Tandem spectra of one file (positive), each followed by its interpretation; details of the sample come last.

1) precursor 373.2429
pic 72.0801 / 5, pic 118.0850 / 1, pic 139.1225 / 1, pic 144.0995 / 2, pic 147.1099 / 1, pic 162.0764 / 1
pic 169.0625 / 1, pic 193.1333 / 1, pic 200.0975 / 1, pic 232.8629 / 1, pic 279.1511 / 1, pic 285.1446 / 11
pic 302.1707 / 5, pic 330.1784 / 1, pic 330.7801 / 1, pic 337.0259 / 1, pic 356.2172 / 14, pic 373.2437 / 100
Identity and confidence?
Tentative composition C17H33N4O5+. RT = 0.4 min.
Annotated peaks: 72.0801 C4H10N+ | 118.0850 C5H12NO2+ | 139.1225 C8H15N2+ | 162.0764 C6H12NO4+ | 193.1333 C11H17N2O+ (loss of C6H16N2O4) | 285.1446 C13H21N2O5+ (loss of C4H12N2) | 302.1707 C13H24N3O5+ (loss of C4H9N) | 356.2172 C17H30N3O5+ (loss of NH3) | 373.2437 precursor

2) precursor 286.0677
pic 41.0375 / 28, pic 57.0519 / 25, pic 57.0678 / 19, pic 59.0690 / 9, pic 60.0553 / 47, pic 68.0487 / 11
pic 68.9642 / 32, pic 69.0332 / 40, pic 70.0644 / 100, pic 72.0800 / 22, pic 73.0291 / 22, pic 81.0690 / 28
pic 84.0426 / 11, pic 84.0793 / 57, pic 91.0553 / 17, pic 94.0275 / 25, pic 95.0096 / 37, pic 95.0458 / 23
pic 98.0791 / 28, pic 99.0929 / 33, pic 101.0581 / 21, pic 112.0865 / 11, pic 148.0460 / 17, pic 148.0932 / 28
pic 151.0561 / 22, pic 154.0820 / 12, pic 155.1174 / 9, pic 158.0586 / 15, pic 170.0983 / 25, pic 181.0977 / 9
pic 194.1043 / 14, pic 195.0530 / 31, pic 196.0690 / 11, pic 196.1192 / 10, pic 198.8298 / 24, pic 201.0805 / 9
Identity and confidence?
Small ions: 84.0793 C5H10N+, 73.0291 C3H5O2+, 72.0800 C4H10N+, 70.0644 C4H8N+, 57.0678 C4H9+, 41.0375 C3H5+. RT = 0.4 min

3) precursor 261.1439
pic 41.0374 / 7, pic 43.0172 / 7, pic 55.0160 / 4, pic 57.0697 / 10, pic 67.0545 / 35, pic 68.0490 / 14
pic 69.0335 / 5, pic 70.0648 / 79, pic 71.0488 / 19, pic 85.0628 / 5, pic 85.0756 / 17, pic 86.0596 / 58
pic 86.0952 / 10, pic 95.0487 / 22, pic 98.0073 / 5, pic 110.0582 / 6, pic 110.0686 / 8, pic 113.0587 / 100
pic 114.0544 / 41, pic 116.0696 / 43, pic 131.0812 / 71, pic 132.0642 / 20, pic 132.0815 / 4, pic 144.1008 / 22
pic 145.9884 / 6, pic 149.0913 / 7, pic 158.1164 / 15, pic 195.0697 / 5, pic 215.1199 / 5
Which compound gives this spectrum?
Likely CC(=CC(=O)N(O)CCCC(N)C(=O)O)CCO (C11H20N2O5, [M+H]+). Class: Carboxylic acids and derivatives. RT = 0.4 min.
Annotated peaks: 41.0374 C3H5+ | 43.0172 C2H3O+ | 55.0160 C3H3O+ | 57.0697 C4H9+ | 67.0545 C5H7+ (loss of C6H14N2O5) | 68.0490 C4H6N+ (loss of C7H15NO5) | 69.0335 C4H5O+ (loss of C7H16N2O4) | 70.0648 C4H8N+ (loss of C7H13NO5) | 71.0488 C4H7O+ (loss of C7H14N2O4) | 85.0628 C5H9O+ (loss of C6H12N2O4) | 85.0756 C4H9N2+ (loss of C7H12O5) | 86.0596 C4H8NO+ (loss of C7H13NO4) | 86.0952 C5H12N+ (loss of C6H9NO5) | 95.0487 C6H7O+ (loss of C5H14N2O4) | 110.0582 C6H8NO+ (loss of C5H13NO4) | 113.0587 C6H9O2+ (loss of C5H12N2O3) | 114.0544 C5H8NO2+ (loss of C6H13NO3) | 116.0696 C5H10NO2+ (loss of C6H11NO3) | 131.0812 C5H11N2O2+ (loss of C6H10O3) | 132.0642 C5H10NO3+ (loss of C6H11NO2) | 132.0815 C9H10N+ (loss of C2H11NO5) | 144.1008 C7H14NO2+ (loss of C4H7NO3) | 149.0913 C5H13N2O3+ (loss of C6H8O2) | 158.1164 C8H16NO2+ (loss of C3H5NO3)
Candidates for C11H20N2O5 [M+H]+, with the chance of each: CC(=CC(=O)N(O)CCCC(N)C(=O)O)CCO (76%) | other (24%)

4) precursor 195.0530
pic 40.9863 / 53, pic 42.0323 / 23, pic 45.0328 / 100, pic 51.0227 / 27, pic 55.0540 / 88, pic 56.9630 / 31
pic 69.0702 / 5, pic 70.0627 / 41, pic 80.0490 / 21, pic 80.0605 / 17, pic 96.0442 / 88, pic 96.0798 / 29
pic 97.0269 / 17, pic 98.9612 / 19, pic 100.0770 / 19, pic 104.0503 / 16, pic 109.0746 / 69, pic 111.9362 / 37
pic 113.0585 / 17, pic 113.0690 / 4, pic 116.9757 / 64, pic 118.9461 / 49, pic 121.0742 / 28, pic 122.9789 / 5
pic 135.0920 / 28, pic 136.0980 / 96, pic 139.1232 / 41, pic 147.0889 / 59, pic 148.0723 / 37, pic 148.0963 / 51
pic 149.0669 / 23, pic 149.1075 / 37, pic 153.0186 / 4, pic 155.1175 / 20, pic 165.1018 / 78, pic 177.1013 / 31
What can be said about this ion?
Tentative composition C7H12KN2O2+. Another ion of the same compound would help confirm this. Some main peaks are unassigned, so the spectrum may be mixed. RT = 0.5 min

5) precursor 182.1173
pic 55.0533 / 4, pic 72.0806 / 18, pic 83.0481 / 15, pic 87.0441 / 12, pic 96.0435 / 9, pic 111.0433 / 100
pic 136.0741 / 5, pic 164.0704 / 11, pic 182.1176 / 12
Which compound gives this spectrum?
C10H16NO2+; most likely C10H15NO2 as [M+H]+. No structure assigned. RT = 0.5 min.
Annotated peaks: 55.0533 C4H7+ (loss of C6H9NO2) | 72.0806 C4H10N+ (loss of C6H6O2) | 83.0481 C5H7O+ (loss of C5H9NO) | 87.0441 C4H7O2+ (loss of C6H9N) | 96.0435 C5H6NO+ (loss of C5H10O) | 111.0433 C6H7O2+ (loss of C4H9N) | 136.0741 C8H10NO+ (loss of C2H6O) | 182.1176 precursor
Candidates for C10H15NO2 [M+H]+, with the chance of each: 5-(1-Pyrrolidinylmethyl)-2-furanmethanol, OCc1ccc(CN2CCCC2)o1 (18%) | [5-[(but-3-enylamino)methyl]furan-2-yl]methanol, C=CCCNCc1ccc(CO)o1 (14%) | other (68%)

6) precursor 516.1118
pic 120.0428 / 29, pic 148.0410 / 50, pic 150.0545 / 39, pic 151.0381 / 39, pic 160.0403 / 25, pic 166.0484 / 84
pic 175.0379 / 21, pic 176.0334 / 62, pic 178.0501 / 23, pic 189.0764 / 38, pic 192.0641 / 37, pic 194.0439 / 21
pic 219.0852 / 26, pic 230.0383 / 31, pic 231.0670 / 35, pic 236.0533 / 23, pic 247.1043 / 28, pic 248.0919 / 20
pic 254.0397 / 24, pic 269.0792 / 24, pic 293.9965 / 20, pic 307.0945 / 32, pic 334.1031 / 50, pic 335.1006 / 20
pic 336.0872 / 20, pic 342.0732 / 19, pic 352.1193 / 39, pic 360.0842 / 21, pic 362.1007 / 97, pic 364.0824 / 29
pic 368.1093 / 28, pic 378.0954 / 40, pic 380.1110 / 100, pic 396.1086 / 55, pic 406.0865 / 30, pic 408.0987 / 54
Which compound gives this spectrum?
Ranked ion formulas (unconfirmed): C28H22NO7S+ 0.14. RT = 0.5 min

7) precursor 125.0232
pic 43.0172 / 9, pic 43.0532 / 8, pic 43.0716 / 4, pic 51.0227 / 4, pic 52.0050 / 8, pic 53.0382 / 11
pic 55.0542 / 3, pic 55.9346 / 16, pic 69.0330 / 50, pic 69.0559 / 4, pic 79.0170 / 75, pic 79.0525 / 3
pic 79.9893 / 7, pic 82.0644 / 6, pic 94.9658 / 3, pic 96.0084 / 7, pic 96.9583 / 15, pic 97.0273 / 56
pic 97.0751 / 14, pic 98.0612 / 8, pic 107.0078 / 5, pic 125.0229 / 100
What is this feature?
Ion formula C6H5O3+; adduct and structure open. This scan alone may not settle the call. RT = 0.5 min.
Annotated peaks: 43.0172 C2H3O+ (loss of C4H2O2) | 51.0227 C4H3+ (loss of C2H2O3) | 53.0382 C4H5+ (loss of C2O3) | 69.0330 C4H5O+ (loss of C2O2) | 79.0170 C5H3O+ (loss of CH2O2) | 97.0273 C5H5O2+ (loss of CO) | 125.0229 precursor
Candidates for C6H4O3 [M+H]+, with the chance of each: 2-oxopyran-4-carbaldehyde, O=Cc1ccoc(=O)c1 (10%) | oxepine-2,7-dione, O=c1ccccc(=O)o1 (6%) | 1H-furo[3,4-c]furan-3-one, O=C1OCc2cocc21 (4%) | 2,5-Furandicarboxaldehyde, O=Cc1ccc(C=O)o1 (3%) | other (77%)

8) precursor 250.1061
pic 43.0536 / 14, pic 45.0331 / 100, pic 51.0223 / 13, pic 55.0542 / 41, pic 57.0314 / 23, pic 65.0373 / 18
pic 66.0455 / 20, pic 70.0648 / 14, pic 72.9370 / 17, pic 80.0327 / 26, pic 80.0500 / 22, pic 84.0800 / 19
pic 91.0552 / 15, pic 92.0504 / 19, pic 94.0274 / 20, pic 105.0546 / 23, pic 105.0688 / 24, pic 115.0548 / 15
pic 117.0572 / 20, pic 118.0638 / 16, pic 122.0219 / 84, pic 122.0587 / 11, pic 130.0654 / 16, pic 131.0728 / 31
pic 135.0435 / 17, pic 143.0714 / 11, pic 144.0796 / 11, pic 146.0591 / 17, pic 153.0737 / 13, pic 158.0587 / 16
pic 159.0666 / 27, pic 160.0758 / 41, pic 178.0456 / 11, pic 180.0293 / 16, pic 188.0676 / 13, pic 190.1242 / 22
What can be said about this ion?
C13H16NO4+; most likely C13H15NO4 as [M+H]+. No structure assigned. This scan alone may not settle the call. RT = 0.6 min.
Annotated peaks: 43.0536 C3H7+ | 45.0331 C2H5O+ | 51.0223 C4H3+ (loss of C9H13NO4) | 55.0542 C4H7+ (loss of C9H9NO4) | 65.0373 C5H5+ (loss of C8H11NO4) | 70.0648 C4H8N+ (loss of C9H8O4) | 80.0327 CH6NO3+ (loss of C12H10O) | 80.0500 C5H6N+ (loss of C8H10O4) | 84.0800 C5H10N+ (loss of C8H6O4) | 91.0552 C7H7+ (loss of C6H9NO4) | 92.0504 C6H6N+ (loss of C7H10O4) | 94.0274 C5H4NO+ (loss of C8H12O3) | 105.0546 C4H9O3+ (loss of C9H7NO) | 105.0688 C8H9+ (loss of C5H7NO4) | 115.0548 C9H7+ (loss of C4H9NO4) | 118.0638 C8H8N+ (loss of C5H8O4) | 122.0219 C6H4NO2+ (loss of C7H12O2) | 122.0587 C7H8NO+ (loss of C6H8O3) | 130.0654 C9H8N+ (loss of C4H8O4) | 135.0435 C8H7O2+ (loss of C5H9NO2) | 143.0714 C7H11O3+ (loss of C6H5NO) | 144.0796 C10H10N+ (loss of C3H6O4) | 146.0591 C9H8NO+ (loss of C4H8O3) | 158.0587 C10H8NO+ (loss of C3H8O3) | 160.0758 C10H10NO+ (loss of C3H6O3) | 180.0293 C8H6NO4+ (loss of C5H10)

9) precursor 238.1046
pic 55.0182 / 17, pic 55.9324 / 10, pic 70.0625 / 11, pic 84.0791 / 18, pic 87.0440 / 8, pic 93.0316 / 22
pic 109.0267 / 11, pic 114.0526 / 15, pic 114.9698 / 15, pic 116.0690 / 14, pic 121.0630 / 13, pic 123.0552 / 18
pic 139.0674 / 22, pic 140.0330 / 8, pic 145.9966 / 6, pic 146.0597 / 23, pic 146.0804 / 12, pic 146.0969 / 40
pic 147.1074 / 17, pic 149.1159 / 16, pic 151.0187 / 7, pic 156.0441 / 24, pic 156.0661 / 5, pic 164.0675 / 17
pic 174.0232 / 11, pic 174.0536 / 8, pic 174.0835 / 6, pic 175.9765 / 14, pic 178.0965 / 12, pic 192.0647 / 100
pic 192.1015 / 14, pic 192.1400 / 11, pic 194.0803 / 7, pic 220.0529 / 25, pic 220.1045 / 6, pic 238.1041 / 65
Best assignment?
C10H17NNaO4+; most likely C10H17NO4 as [M+Na]+. No structure assigned. Another ion of the same compound would help confirm this. RT = 0.6 min.
Annotated peaks: 55.0182 C3H3O+ (loss of C7H14NNaO3) | 84.0791 C5H10N+ (loss of C5H7NaO4) | 87.0440 C4H7O2+ (loss of C6H10NNaO2) | 114.0526 C3H9NNaO2+ (loss of C7H8O2) | 116.0690 C5H10NO2+ (loss of C5H7NaO2) | 146.0597 C9H8NO+ (loss of CH9NaO3) | 146.0804 C6H12NO3+ (loss of C4H5NaO) | 146.0969 C10H12N+ (loss of H5NaO4) | 156.0661 C7H10NO3+ (loss of C3H7NaO) | 164.0675 C7H11NNaO2+ (loss of C3H6O2) | 192.0647 C8H11NNaO3+ (loss of C2H6O) | 238.1041 precursor

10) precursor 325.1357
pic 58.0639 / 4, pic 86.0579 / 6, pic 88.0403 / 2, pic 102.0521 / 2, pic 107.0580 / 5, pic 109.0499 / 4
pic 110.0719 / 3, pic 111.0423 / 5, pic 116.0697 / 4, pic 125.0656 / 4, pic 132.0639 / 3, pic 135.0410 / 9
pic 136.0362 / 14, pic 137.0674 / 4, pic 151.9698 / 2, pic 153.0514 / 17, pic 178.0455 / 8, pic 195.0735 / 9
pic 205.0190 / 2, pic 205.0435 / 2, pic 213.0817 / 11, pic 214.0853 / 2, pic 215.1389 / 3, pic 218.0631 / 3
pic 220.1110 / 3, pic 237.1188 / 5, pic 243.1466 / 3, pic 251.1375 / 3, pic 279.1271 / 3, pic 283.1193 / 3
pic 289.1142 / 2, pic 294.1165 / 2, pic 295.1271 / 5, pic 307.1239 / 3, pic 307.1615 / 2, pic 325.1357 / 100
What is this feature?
Tentatively CC(=O)NC(CCCN(O)C(=O)C=C(C)CCO)C(=O)O (C13H22N2O6, [M+Na]+). This scan alone may not settle the call. RT = 0.7 min.
Annotated peaks: 58.0639 C3H8N+ | 86.0579 C4H8NO+ | 88.0403 C3H6NO2+ | 107.0580 C4H8N2Na+ | 109.0499 C3H9O4+ | 116.0697 C5H10NO2+ | 132.0639 C5H10NO3+ (loss of C8H12NNaO3) | 136.0362 C5H7NNaO2+ (loss of C8H15NO4) | 137.0674 C5H10N2NaO+ (loss of C8H12O5) | 178.0455 C7H9NNaO3+ (loss of C6H13NO3) | 195.0735 C7H12N2NaO3+ (loss of C6H10O3) | 213.0817 C7H14N2NaO4+ (loss of C6H8O2) | 215.1389 C10H19N2O3+ (loss of C3H3NaO3) | 237.1188 C10H18N2NaO3+ (loss of C3H4O3) | 295.1271 C12H20N2NaO5+ (loss of CH2O) | 307.1239 C13H20N2NaO5+ (loss of H2O) | 325.1357 precursor
Candidates for C13H22N2O6 [M+Na]+, with the chance of each: CC(=O)NC(CCCN(O)C(=O)C=C(C)CCO)C(=O)O (68%) | other (32%)

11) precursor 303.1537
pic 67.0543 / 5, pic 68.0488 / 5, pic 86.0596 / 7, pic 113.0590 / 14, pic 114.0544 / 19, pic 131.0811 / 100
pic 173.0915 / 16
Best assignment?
Tentatively CC(=O)NC(CCCN(O)C(=O)C=C(C)CCO)C(=O)O (C13H22N2O6, [M+H]+). RT = 0.7 min.
Annotated peaks: 67.0543 C5H7+ | 68.0488 C4H6N+ | 86.0596 C4H8NO+ | 113.0590 C6H9O2+ (loss of C7H14N2O4) | 114.0544 C5H8NO2+ (loss of C8H15NO4) | 131.0811 C5H11N2O2+ (loss of C8H12O4) | 173.0915 C7H13N2O3+ (loss of C6H10O3)
Candidates for C13H22N2O6 [M+H]+, with the chance of each: CC(=O)NC(CCCN(O)C(=O)C=C(C)CCO)C(=O)O (68%) | other (32%)

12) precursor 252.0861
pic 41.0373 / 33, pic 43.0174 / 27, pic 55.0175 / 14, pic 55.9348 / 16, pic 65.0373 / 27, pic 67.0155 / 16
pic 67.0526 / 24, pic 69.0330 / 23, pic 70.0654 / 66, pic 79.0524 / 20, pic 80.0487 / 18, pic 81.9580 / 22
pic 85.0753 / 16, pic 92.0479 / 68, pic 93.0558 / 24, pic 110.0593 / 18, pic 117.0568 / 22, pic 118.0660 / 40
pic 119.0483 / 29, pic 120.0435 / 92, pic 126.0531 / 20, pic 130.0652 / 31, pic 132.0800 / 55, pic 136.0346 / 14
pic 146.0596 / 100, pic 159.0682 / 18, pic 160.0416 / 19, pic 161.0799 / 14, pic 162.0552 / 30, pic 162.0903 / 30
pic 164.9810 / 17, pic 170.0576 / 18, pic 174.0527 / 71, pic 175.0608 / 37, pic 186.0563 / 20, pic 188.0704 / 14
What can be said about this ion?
C12H14NO5+; most likely C12H13NO5 as [M+H]+. No structure assigned. RT = 0.7 min.
Annotated peaks: 41.0373 C3H5+ | 43.0174 C2H3O+ | 55.0175 C3H3O+ (loss of C9H11NO4) | 65.0373 C5H5+ (loss of C7H9NO5) | 67.0526 C5H7+ (loss of C7H7NO5) | 69.0330 C4H5O+ (loss of C8H9NO4) | 70.0654 C4H8N+ (loss of C8H6O5) | 79.0524 C6H7+ (loss of C6H7NO5) | 80.0487 C5H6N+ (loss of C7H8O5) | 92.0479 C6H6N+ (loss of C6H8O5) | 93.0558 C3H9O3+ (loss of C9H5NO2) | 110.0593 C6H8NO+ (loss of C6H6O4) | 118.0660 C8H8N+ (loss of C4H6O5) | 119.0483 C8H7O+ (loss of C4H7NO4) | 120.0435 C7H6NO+ (loss of C5H8O4) | 126.0531 C6H8NO2+ (loss of C6H6O3) | 130.0652 C9H8N+ (loss of C3H6O5) | 132.0800 C9H10N+ (loss of C3H4O5) | 146.0596 C9H8NO+ (loss of C3H6O4) | 162.0552 C9H8NO2+ (loss of C3H6O3) | 162.0903 C10H12NO+ (loss of C2H2O4) | 174.0527 C10H8NO2+ (loss of C2H6O3) | 175.0608 C7H11O5+ (loss of C5H3N) | 186.0563 C11H8NO2+ (loss of CH6O3) | 188.0704 C11H10NO2+ (loss of CH2O2 + H2O)
Candidates for C12H13NO5 [M+H]+, with the chance of each: COC(=O)c1ccccc1NC(=O)CCC(=O)O (15%) | 2-[(3-carboxy-2-methylpropanoyl)amino]benzoic acid, CC(CC(=O)O)C(=O)Nc1ccccc1C(=O)O (4%) | other (81%)

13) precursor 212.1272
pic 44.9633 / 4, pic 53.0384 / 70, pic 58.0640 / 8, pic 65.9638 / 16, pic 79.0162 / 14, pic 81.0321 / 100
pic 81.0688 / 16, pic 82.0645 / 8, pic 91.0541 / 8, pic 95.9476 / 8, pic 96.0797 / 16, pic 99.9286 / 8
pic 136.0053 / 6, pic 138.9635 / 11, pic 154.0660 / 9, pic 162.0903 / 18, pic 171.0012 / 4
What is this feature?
C11H18NO3+; most likely C11H17NO3 as [M+H]+. No structure assigned. RT = 0.8 min.
Annotated peaks: 53.0384 C4H5+ (loss of C7H13NO3) | 58.0640 C3H8N+ (loss of C8H10O3) | 79.0162 C5H3O+ (loss of C6H15NO2) | 81.0321 C5H5O+ (loss of C6H13NO2) | 81.0688 C6H9+ (loss of C5H9NO3) | 82.0645 C5H8N+ (loss of C6H10O3) | 91.0541 C7H7+ (loss of C4H11NO3) | 96.0797 C6H10N+ (loss of C5H8O3) | 162.0903 C10H12NO+ (loss of CH6O2)

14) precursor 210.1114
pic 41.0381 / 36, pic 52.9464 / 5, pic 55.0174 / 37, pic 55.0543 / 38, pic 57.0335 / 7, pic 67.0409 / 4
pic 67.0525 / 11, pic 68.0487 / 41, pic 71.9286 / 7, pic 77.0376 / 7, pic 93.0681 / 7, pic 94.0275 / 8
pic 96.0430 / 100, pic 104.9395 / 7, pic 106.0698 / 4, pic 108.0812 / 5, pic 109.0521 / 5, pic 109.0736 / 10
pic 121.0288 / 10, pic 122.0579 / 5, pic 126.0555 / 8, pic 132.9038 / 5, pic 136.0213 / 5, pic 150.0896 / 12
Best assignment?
C11H16NO3+; most likely C11H15NO3 as [M+H]+. No structure assigned. RT = 0.8 min.
Annotated peaks: 41.0381 C3H5+ (loss of C8H11NO3) | 55.0174 C3H3O+ (loss of C8H13NO2) | 55.0543 C4H7+ (loss of C7H9NO3) | 57.0335 C3H5O+ (loss of C8H11NO2) | 67.0525 C5H7+ (loss of C6H9NO3) | 68.0487 C4H6N+ (loss of C7H10O3) | 77.0376 C6H5+ (loss of C5H11NO3) | 93.0681 C7H9+ (loss of C4H7NO3) | 94.0275 C5H4NO+ (loss of C6H12O2) | 96.0430 C5H6NO+ (loss of C6H10O2) | 108.0812 C7H10N+ (loss of C4H6O3) | 121.0288 C7H5O2+ (loss of C4H11NO) | 122.0579 C7H8NO+ (loss of C4H8O2) | 126.0555 C6H8NO2+ (loss of C5H8O) | 150.0896 C9H12NO+ (loss of C2H4O2)

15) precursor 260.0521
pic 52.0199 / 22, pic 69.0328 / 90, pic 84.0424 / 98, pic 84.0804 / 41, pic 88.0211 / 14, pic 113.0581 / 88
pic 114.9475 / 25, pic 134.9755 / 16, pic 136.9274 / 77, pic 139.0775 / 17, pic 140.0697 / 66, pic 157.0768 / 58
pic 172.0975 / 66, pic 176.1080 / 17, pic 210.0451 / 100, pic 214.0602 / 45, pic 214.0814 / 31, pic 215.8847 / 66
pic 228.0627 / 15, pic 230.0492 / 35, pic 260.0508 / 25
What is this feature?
Small ions: 52.0199 C3H2N+. RT = 0.9 min

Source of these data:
Species: Penicillium atrosanguineum
Acquired on: 6545 Q-TOF LC/MS
Preparation in this study: Cultures grown 11 days at 25 C, extracted with methanol or diluted in acetonitrile, analysed by LC-MS on an Agilent 6545 Q-TOF.
Medium: MEA-OX
Time: 11 days
Strain: 34669
Genotype: wild type
Extract: methanol 1:1
Title: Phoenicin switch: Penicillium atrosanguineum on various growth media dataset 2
